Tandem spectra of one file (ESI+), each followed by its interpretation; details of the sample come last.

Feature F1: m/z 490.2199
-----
437.1753/30 C29H25O4+ (2 H2O + NH3 lost)
419.1655/11 C29H23O3+ (H9NO3 lost)
343.1334/3
331.1332/21 C22H19O3+
319.1325/4
313.1224/4
243.1019/9 C15H15O3+
241.0856/3
237.0920/5 C16H13O2+
227.1063/3
225.0912/34 C15H13O2+
213.0909/19 C14H13O2+
211.0754/4 C14H11O2+
197.0961/9 C14H13O+
191.1066/100 C12H15O2+
179.0857/4
169.1007/5 C13H13+
147.0805/17 C10H11O+
137.0597/15 C8H9O2+
121.0649/4
119.0490/7 C8H7O+
107.0492/13 C7H7O+
97.0649/3
91.0543/3
-----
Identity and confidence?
C29H32NO6+; most likely C29H28O6 as [M+NH4]+. No structure assigned. Eluted at 4.4 min.

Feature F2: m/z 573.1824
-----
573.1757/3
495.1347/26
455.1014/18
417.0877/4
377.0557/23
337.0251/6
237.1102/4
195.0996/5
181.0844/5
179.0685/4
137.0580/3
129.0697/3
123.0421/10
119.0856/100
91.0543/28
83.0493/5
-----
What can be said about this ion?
Neutral losses: C6H6 to 495.1347. Small ions: 119.0856 C9H11+, 91.0543 C7H7+. Commonly read as 91.0543 (benzyl or tropylium), though other structures fit. No confident formula. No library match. Eluted at 4.9 min.

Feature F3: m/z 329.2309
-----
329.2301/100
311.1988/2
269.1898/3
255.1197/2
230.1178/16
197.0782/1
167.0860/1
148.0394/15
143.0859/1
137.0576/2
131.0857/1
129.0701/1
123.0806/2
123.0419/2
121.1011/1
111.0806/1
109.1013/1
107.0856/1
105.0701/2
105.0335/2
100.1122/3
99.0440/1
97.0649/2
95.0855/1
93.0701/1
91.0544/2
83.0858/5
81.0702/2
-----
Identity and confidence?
Small ions: 143.0859 C11H11+, 131.0857 C10H11+, 129.0701 C10H9+, 121.1011 C9H13+, 109.1013 C8H13+, 107.0856 C8H11+, 105.0701 C8H9+, 100.1122 C6H14N+, 95.0855 C7H11+, 93.0701 C7H9+, 91.0544 C7H7+, 83.0858 C6H11+, 81.0702 C6H9+. No confident formula. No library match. Eluted at 4.4 min.

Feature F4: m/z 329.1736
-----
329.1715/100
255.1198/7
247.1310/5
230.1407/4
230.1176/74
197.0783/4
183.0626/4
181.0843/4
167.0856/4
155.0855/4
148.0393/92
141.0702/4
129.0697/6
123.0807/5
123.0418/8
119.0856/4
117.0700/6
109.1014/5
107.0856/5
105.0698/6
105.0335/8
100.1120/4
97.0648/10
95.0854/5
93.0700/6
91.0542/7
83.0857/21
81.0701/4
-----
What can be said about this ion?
Small ions: 129.0697 C10H9+, 117.0700 C9H9+, 109.1014 C8H13+, 107.0856 C8H11+, 105.0698 C8H9+, 95.0854 C7H11+, 93.0700 C7H9+, 91.0542 C7H7+, 83.0857 C6H11+. No confident formula. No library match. Eluted at 4.4 min.

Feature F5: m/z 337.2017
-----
301.2152/4
245.2259/5
205.1224/61 C13H17O2+
187.1118/38 C13H15O+
161.0961/7 C11H13O+
159.0806/19 C11H11O+
149.0598/24 C9H9O2+
147.0804/8 C10H11O+
145.0649/8 C10H9O+
137.0593/6 C8H9O2+
133.0648/8 C9H9O+
123.0801/4
121.0648/100 C8H9O+
107.0492/76 C7H7O+
105.0336/3
95.0855/3
93.0699/3
91.0545/5 C7H7+
85.0649/10 C5H9O+
-----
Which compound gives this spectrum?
C19H29O5+; most likely C19H28O5 as [M+H]+. No structure assigned. Eluted at 4.5 min.

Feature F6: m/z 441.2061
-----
441.2115/62 C20H34NaO9+ precursor
405.0802/17
311.1457/18 C14H24NaO6+
256.1049/9
253.1049/8 C11H18NaO5+
251.1247/28 C12H20NaO4+
238.0951/24
237.1100/32 C11H18NaO4+
237.0903/11
226.0948/26
225.0915/18 C15H13O2+
197.0785/14 C8H14NaO4+
193.0842/11 C9H14NaO3+
181.0834/14 C8H14NaO3+
179.0681/15 C8H12NaO3+
169.1007/8 C13H13+
167.9940/12
143.0858/9 C11H11+
137.0576/31 C6H10NaO2+
131.0853/11 C10H11+
129.0700/9 C10H9+
123.0804/11 C8H11O+
123.0417/100 C5H8NaO2+
121.1009/9 C9H13+
121.0628/12 C6H10NaO+
117.0697/8 C9H9+
105.0336/9 C7H5O+
91.0543/9 C7H7+
-----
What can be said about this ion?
Best ion formula, uncertain: C20H34NaO9+. This scan alone may not settle the call. Eluted at 4.6 min.

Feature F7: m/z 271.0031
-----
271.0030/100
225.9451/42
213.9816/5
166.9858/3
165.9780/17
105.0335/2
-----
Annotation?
Reads as inorganic or metal-containing ion. Eluted at 4.5 min.

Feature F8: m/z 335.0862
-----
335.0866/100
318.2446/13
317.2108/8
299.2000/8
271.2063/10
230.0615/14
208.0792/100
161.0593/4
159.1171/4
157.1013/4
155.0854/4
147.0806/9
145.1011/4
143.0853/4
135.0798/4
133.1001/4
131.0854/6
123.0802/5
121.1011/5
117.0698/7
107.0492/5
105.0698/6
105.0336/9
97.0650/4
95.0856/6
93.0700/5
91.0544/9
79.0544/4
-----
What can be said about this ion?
Small ions: 131.0854 C10H11+, 117.0698 C9H9+, 105.0698 C8H9+, 95.0856 C7H11+, 93.0700 C7H9+, 91.0544 C7H7+. No confident formula. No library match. Eluted at 4.6 min.

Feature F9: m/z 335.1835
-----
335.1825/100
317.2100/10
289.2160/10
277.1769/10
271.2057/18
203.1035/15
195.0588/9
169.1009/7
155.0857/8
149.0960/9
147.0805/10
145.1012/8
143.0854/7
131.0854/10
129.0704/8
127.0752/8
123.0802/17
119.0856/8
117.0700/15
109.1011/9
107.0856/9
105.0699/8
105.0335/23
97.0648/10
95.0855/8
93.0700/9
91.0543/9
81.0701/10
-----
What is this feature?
Small ions: 169.1009 C13H13+, 155.0857 C12H11+, 145.1012 C11H13+, 143.0854 C11H11+, 131.0854 C10H11+, 129.0704 C10H9+, 119.0856 C9H11+, 117.0700 C9H9+, 109.1011 C8H13+, 107.0856 C8H11+, 105.0699 C8H9+, 95.0855 C7H11+, 93.0700 C7H9+, 91.0543 C7H7+, 81.0701 C6H9+. Commonly read as 91.0543 (benzyl or tropylium), though other structures fit. Formula candidates: C19H27O5+ 0.08. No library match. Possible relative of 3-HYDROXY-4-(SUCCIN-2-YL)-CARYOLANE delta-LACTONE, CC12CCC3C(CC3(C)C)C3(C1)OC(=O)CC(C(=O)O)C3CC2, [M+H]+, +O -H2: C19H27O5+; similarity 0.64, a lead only. Eluted at 4.4 min.

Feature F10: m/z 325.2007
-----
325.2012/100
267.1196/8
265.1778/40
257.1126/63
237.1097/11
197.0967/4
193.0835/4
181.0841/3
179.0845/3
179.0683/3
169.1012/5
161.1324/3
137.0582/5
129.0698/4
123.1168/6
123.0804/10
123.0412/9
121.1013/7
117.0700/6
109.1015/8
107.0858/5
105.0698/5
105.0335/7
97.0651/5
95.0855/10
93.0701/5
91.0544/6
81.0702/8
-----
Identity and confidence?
Small ions: 169.1012 C13H13+, 129.0698 C10H9+, 123.1168 C9H15+, 121.1013 C9H13+, 117.0700 C9H9+, 109.1015 C8H13+, 107.0858 C8H11+, 105.0698 C8H9+, 95.0855 C7H11+, 93.0701 C7H9+, 91.0544 C7H7+, 81.0702 C6H9+. No confident formula. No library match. Eluted at 4.6 min.

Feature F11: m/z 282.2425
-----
282.2433/70 C17H32NO2+ precursor
264.1104/6
201.1484/17
200.1642/4
147.1169/6 C11H15+
137.1325/7 C10H17+
100.1121/100 C6H14N+
95.0856/6 C7H11+
83.0857/8 C6H11+
81.0700/5 C6H9+
-----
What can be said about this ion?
Best ion formula, uncertain: C17H32NO2+. Eluted at 4.6 min.

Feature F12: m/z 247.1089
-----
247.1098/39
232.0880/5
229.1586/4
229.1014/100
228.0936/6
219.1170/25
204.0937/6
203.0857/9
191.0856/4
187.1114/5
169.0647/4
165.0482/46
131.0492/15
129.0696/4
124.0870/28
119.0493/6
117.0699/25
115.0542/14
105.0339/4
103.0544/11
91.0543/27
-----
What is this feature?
Small ions: 117.0699 C9H9+, 115.0542 C9H7+, 103.0544 C8H7+, 91.0543 C7H7+. Commonly read as 91.0543 (benzyl or tropylium), though other structures fit. No confident formula. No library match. Eluted at 4.4 min.

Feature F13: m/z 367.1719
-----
350.1780/28
309.1673/19 C15H26NaO5+ (C2H2O2 lost)
293.1354/21 C14H22NaO5+ (C3H6O2 lost)
237.1097/76 C11H18NaO4+
195.1000/13 C9H16NaO3+
193.0841/12 C9H14NaO3+
179.0682/24 C8H12NaO3+
162.1280/14
157.1015/16 C12H13+
145.0651/11 C10H9O+
143.0855/12 C11H11+
137.0574/47 C6H10NaO2+
131.0854/18 C10H11+
131.0492/25 C9H7O+
123.0800/23 C8H11O+
123.0418/100 C5H8NaO2+
121.0627/24 C6H10NaO+
119.0857/13 C9H11+
117.0700/31 C9H9+
109.1014/12 C8H13+
107.0856/15 C8H11+
107.0492/19 C7H7O+
105.0701/12 C8H9+
105.0335/26 C7H5O+
97.0650/14 C6H9O+
95.0857/24 C7H11+
93.0699/11 C7H9+
91.0544/27 C7H7+
-----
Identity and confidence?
C17H28NaO7+; most likely C17H28O7 as [M+Na]+. No structure assigned. This scan alone may not settle the call. Eluted at 4.6 min.

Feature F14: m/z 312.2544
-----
295.2281/3
294.2425/30 C18H32NO2+ (H2O lost)
289.0980/4
277.2159/7 C18H29O2+ (H2O + NH3 lost)
277.1446/15
271.0874/5
267.1962/7 C16H27O3+ (C2H7N lost)
249.1848/7 C16H25O2+ (C2H9NO lost)
212.1646/74 C12H22NO2+
194.1534/7 C12H20NO+
183.0651/7
166.1592/21 C11H20N+
165.1280/3
165.0547/18
161.0963/3
149.1331/5 C11H17+
149.0235/100
147.1169/3
131.9747/4
123.0439/6 C7H7O2+
121.1011/3
113.9637/9
109.1016/4
107.0857/3
100.1120/12 C6H14N+
98.0965/3
91.0544/3
83.0858/5 C6H11+
-----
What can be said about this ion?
Best ion formula, uncertain: C18H34NO3+. Eluted at 4.8 min.

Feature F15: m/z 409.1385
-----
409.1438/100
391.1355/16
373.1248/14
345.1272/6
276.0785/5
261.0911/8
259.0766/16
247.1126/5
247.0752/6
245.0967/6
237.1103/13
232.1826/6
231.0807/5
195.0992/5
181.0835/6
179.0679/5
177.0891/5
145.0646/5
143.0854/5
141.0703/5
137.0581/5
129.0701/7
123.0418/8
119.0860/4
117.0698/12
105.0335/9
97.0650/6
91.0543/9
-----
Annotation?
Small ions: 143.0854 C11H11+, 141.0703 C11H9+, 129.0701 C10H9+, 119.0860 C9H11+, 117.0698 C9H9+, 91.0543 C7H7+. Commonly read as 91.0543 (benzyl or tropylium), though other structures fit. No confident formula. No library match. Eluted at 4.4 min.

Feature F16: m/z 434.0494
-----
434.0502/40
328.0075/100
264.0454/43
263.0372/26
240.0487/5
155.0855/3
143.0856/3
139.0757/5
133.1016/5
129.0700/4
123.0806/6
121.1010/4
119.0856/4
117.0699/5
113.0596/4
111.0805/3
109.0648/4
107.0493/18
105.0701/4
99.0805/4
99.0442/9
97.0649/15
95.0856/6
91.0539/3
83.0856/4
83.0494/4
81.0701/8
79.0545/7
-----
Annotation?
Small ions: 133.1016 C10H13+, 95.0856 C7H11+, 81.0701 C6H9+, 79.0545 C6H7+. Formula candidates: C14H16N3O11S+ 0.12. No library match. Eluted at 4.6 min.

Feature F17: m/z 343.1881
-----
343.1878/100 C19H28NaO4+ precursor
325.2937/6
325.1810/4
255.1193/5
181.1004/5 C14H13+
169.1010/8 C13H13+
167.0861/5 C13H11+
143.0856/6 C11H11+
141.0701/9 C11H9+
137.0578/5 C6H10NaO2+
131.0856/7 C10H11+
129.0700/6 C10H9+
123.0801/4 C8H11O+
123.0416/12 C5H8NaO2+
121.1011/7 C9H13+
117.0696/7 C9H9+
111.0804/4 C7H11O+
109.1012/8 C8H13+
107.0856/10 C8H11+
107.0493/5 C7H7O+
105.0699/6 C8H9+
105.0334/6 C7H5O+
99.0441/5 C5H7O2+
97.0649/9 C6H9O+
95.0856/11 C7H11+
93.0701/9 C7H9+
91.0543/9 C7H7+
81.0701/7 C6H9+
-----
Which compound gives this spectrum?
C19H28NaO4+; most likely C19H28O4 as [M+Na]+. No structure assigned. Another ion of the same compound would help confirm this. Eluted at 4.6 min.

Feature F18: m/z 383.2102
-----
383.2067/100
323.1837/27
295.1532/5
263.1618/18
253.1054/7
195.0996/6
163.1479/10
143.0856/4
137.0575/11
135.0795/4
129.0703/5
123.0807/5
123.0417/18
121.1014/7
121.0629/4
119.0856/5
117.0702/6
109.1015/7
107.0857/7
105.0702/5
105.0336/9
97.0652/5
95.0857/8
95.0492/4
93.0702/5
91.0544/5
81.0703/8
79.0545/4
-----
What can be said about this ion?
Small ions: 163.1479 C12H19+, 143.0856 C11H11+, 129.0703 C10H9+, 121.1014 C9H13+, 119.0856 C9H11+, 117.0702 C9H9+, 109.1015 C8H13+, 107.0857 C8H11+, 105.0702 C8H9+, 95.0857 C7H11+, 93.0702 C7H9+, 91.0544 C7H7+, 81.0703 C6H9+, 79.0545 C6H7+. Commonly read as 91.0544 (benzyl or tropylium), though other structures fit. No confident formula. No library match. Eluted at 4.6 min.

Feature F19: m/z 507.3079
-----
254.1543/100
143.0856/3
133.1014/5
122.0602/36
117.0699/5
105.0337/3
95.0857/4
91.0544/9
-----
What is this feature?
Small ions: 133.1014 C10H13+, 117.0699 C9H9+, 91.0544 C7H7+. Formula candidates: C27H43N2O7+ 0.10. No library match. Eluted at 4.9 min.

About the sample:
Sample origin: Marinobacter
Mass spectrometer: Q Exactive
Study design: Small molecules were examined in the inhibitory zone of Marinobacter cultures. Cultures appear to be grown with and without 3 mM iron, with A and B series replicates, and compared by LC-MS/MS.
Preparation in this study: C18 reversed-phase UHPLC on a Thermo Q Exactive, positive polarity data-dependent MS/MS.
Data set: Bacterial inhibitory zone exp 20190118
Keywords: bacteria
